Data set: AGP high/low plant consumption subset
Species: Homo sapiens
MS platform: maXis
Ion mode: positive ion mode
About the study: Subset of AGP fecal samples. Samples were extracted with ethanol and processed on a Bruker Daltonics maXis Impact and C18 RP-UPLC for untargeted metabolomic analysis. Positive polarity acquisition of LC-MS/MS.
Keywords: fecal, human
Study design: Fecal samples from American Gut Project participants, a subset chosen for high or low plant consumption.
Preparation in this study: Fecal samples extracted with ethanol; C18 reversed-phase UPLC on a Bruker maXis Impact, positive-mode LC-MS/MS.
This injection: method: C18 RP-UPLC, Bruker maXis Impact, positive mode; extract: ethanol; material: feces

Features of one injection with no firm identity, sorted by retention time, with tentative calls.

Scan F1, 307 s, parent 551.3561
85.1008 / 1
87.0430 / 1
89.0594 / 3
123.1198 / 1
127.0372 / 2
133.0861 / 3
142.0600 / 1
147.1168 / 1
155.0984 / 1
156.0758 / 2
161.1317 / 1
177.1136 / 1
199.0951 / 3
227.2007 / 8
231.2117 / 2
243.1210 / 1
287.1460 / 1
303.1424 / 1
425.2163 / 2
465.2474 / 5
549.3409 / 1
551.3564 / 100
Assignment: Small ions: 147.1168 C11H15+, 133.0861 C6H13O3+, 89.0594 C4H9O2+, 85.1008 C6H13+. No confident formula. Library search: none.

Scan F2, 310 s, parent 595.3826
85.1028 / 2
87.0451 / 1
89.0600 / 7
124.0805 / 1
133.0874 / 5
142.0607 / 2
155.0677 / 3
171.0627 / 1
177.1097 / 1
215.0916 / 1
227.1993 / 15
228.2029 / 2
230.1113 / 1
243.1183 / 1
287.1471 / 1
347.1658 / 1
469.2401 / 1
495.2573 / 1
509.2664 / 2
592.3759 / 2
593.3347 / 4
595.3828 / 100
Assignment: Tentative composition C29H51N6O7+. The call may need more than this one scan. (p = 0.64).
Assigned peaks: 595.3828 precursor; 495.2573 C22H35N6O7+; 469.2401 C20H33N6O7+; 287.1471 C10H19N6O4+; 215.0916 C10H15O5+; 142.0607 C5H8N3O2+; 87.0451 C4H7O2+

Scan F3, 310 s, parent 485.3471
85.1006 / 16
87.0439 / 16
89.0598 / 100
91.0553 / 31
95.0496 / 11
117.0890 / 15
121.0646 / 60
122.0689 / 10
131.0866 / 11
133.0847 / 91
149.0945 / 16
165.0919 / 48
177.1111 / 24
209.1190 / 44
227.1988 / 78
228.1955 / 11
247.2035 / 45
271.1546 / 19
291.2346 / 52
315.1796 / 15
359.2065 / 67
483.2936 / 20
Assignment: Small ions: 165.0919 C10H13O2+, 95.0496 C6H7O+, 89.0598 C4H9O2+, 87.0439 C4H7O2+, 85.1006 C6H13+. No confident formula. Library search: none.

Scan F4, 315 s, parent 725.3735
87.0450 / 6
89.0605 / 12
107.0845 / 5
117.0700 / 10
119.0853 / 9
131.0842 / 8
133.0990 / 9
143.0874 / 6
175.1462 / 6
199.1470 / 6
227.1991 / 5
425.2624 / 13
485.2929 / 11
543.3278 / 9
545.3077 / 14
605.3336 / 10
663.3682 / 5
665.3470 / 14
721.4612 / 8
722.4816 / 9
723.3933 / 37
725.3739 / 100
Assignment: Small ions: 119.0853 C9H11+, 117.0700 C9H9+, 89.0605 C4H9O2+. No confident formula. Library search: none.

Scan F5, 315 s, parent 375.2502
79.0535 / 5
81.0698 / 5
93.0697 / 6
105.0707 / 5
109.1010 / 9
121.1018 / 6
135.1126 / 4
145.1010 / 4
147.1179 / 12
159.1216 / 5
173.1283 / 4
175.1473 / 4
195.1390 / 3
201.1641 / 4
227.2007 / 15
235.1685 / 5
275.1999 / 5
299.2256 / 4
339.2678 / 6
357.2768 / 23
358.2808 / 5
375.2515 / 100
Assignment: Small ions: 145.1010 C11H13+, 135.1126 C5H15N2O2+, 121.1018 C9H13+, 109.1010 C8H13+, 105.0707 C8H9+, 93.0697 C7H9+, 81.0698 C6H9+. No confident formula. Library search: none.

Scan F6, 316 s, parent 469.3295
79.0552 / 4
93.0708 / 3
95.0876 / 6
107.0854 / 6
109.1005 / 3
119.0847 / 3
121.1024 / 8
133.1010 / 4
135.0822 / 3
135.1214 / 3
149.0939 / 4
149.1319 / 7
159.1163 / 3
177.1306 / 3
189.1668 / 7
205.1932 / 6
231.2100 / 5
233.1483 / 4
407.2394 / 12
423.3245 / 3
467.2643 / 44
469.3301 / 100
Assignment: Tentative composition C30H45O4+. The call may need more than this one scan.

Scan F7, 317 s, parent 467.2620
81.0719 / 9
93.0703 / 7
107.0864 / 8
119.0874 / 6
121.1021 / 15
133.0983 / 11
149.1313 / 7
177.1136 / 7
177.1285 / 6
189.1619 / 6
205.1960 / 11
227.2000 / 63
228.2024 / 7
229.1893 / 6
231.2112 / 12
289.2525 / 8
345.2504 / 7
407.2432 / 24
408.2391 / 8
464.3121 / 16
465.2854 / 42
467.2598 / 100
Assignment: Tentative composition C23H40NaO8+. (p = 0.68).
Assigned peaks: 467.2598 precursor; 407.2432 C23H35O6+ loss of H5NaO2; 289.2525 C20H33O+; 231.2112 C17H27+; 227.2000 C14H27O2+; 205.1960 C15H25+; 177.1285 C12H17O+; 121.1021 C9H13+; 107.0864 C8H11+; 93.0703 C7H9+

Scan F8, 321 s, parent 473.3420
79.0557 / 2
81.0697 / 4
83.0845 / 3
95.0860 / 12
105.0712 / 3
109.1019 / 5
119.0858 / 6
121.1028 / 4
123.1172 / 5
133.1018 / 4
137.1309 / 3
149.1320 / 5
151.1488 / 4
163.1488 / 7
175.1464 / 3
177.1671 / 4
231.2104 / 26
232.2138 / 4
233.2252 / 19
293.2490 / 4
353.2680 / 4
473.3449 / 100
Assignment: Small ions: 163.1488 C12H19+, 151.1488 C11H19+, 149.1320 C11H17+, 133.1018 C10H13+, 123.1172 C9H15+, 119.0858 C9H11+, 109.1019 C8H13+, 95.0860 C7H11+, 81.0697 C6H9+. No confident formula. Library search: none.

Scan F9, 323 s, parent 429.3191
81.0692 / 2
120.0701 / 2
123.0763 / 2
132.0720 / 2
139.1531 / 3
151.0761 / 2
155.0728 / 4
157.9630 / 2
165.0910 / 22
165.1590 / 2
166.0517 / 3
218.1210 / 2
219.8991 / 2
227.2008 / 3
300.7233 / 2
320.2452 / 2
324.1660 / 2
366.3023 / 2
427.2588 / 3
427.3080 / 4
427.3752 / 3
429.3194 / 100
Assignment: Small ions: 151.0761 C9H11O2+. No confident formula. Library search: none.

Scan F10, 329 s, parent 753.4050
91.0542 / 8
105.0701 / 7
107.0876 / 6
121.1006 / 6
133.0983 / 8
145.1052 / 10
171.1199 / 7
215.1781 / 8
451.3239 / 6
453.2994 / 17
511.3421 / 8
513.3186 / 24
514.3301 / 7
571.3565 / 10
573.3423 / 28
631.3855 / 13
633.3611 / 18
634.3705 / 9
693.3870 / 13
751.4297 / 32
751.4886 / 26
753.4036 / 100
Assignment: Mass differences fit C2H4O2 to 693.3870, C6H12O6 to 573.3423. Small ions: 121.1006 C9H13+, 105.0701 C8H9+, 91.0542 C7H7+. No confident formula. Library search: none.

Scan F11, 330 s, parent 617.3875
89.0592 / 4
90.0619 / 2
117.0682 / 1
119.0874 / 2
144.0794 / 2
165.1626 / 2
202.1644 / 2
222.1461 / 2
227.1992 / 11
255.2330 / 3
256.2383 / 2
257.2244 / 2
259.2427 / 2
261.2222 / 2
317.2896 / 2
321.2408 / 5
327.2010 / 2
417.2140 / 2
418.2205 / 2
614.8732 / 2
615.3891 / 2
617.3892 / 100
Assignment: Small ions: 89.0592 C4H9O2+. No confident formula. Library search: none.

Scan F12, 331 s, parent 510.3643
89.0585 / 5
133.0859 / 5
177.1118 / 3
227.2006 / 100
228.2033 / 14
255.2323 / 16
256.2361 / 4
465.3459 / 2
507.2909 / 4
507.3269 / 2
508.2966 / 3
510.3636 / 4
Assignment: Tentative composition C25H52NO9+. (p = 0.66).
Assigned peaks: 510.3636 precursor; 255.2323 C16H31O2+; 227.2006 C14H27O2+; 133.0859 C6H13O3+
Structure candidates for C25H48O9 [M+NH4]+, most likely first: CCCCCCCCCCCC(=O)OCCOCCOCCOCCOCCOCC(=O)OC (0.42); CCCCCCCCCCCC(=O)OCCOCCOCCOCCOCCOCCC(=O)O (0.12); not listed (0.46)

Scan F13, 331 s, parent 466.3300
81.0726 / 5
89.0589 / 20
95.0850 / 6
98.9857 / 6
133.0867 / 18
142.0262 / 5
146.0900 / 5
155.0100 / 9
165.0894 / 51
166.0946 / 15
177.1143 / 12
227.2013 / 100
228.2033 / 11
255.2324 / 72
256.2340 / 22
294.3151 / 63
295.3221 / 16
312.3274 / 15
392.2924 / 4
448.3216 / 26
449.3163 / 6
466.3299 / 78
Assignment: Likely formula C23H48NO6P ([M+H]+, ion C23H49NO6P+). Class: Glycerophospholipids. (p = 0.80).
Assigned peaks: 466.3299 precursor; 392.2924 C20H43NO4P+ loss of C3H6O2; 312.3274 C20H42NO+; 294.3151 C20H40N+; 255.2324 C16H31O2+; 227.2013 C14H27O2+; 155.0100 C3H8O5P+; 142.0262 C2H9NO4P+; 95.0850 C7H11+

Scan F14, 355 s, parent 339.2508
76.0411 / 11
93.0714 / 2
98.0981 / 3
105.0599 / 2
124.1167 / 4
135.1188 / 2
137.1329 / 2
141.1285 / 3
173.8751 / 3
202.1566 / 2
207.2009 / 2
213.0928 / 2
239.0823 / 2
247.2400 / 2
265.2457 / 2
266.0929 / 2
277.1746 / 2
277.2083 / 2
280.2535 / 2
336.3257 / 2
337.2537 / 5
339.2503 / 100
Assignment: Composition C18H36NaO4+; not identified further. Another ion of the same compound would help confirm this.

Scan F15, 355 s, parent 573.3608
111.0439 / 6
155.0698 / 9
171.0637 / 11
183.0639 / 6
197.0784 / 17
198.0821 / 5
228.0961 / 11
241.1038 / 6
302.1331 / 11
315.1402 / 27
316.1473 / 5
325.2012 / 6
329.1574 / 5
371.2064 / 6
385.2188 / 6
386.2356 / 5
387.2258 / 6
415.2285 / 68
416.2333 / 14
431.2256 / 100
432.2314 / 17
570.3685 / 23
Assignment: Likely formula C28H54O10 ([M+Na]+, ion C28H54NaO10+). (p = 0.84).
Assigned peaks: 431.2256 C19H36NaO9+; 385.2188 C18H34NaO7+; 329.1574 C14H26NaO7+; 197.0784 C8H14NaO4+; 183.0639 C7H12NaO4+; 171.0637 C6H12NaO4+; 155.0698 C8H11O3+; 111.0439 C6H7O2+
Structure candidates for C28H54O10 [M+Na]+, most likely first: CCCCCCCCC1OOC(CCCCCCCC(=O)OCCOCCOCCOCCOCCO)O1 (in silico) (0.22); not listed (0.78)

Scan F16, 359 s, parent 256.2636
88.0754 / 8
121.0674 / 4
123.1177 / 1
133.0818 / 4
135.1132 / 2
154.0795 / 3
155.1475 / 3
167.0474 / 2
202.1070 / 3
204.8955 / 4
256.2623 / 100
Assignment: Small ions: 88.0754 C4H10NO+. No confident formula. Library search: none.

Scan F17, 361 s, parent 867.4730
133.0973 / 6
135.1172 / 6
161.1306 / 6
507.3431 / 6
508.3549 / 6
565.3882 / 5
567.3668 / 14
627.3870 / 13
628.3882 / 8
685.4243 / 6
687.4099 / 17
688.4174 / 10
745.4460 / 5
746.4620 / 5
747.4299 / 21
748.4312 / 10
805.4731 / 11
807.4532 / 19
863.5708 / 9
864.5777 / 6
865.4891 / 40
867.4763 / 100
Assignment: Mass differences fit C2H4O2 to 807.4532, C6H12O6 to 687.4099. Small ions: 135.1172 C10H15+, 133.0973 C5H13N2O2+. No confident formula. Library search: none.

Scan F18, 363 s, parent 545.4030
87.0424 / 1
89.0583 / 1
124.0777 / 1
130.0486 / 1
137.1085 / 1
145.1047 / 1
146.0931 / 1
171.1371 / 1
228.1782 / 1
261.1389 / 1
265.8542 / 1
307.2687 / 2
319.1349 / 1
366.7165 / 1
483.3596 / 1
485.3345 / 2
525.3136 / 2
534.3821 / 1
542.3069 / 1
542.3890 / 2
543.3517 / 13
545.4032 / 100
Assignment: Tentative composition C28H58NaO8+. Another ion of the same compound would help confirm this.

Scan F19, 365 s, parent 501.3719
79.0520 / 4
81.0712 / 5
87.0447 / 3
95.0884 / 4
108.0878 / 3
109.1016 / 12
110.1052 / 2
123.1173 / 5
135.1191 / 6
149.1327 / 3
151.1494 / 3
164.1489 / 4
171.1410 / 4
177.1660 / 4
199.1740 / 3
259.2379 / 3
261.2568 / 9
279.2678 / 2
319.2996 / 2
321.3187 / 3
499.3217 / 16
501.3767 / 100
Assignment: Small ions: 149.1327 C11H17+, 123.1173 C9H15+, 109.1016 C8H13+, 87.0447 C4H7O2+. No confident formula. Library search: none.

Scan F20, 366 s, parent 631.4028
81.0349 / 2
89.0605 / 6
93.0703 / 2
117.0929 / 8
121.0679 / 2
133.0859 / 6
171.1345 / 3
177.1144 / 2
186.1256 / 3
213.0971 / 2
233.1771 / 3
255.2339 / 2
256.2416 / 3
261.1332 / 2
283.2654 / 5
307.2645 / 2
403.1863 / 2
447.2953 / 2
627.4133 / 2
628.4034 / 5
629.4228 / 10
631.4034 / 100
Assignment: Small ions: 93.0703 C7H9+, 89.0605 C4H9O2+. No confident formula. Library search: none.

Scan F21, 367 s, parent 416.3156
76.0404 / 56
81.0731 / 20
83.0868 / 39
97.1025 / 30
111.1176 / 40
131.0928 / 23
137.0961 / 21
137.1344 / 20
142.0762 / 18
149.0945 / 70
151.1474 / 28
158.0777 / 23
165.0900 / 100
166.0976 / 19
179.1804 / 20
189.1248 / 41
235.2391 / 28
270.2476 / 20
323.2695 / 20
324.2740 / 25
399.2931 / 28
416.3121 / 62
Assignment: Small ions: 166.0976 C8H12N3O+, 137.0961 C9H13O+, 111.1176 C8H15+. No confident formula. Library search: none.

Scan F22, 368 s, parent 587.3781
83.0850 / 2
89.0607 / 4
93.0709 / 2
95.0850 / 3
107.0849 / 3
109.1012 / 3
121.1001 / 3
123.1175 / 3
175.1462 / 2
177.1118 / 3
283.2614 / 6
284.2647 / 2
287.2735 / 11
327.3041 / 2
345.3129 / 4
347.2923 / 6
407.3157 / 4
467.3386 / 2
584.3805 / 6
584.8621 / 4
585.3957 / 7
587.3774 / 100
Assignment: Mass differences fit C6H12O6 to 407.3157. Small ions: 123.1175 C9H15+, 109.1012 C8H13+, 95.0850 C7H11+, 83.0850 C6H11+. No confident formula. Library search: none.
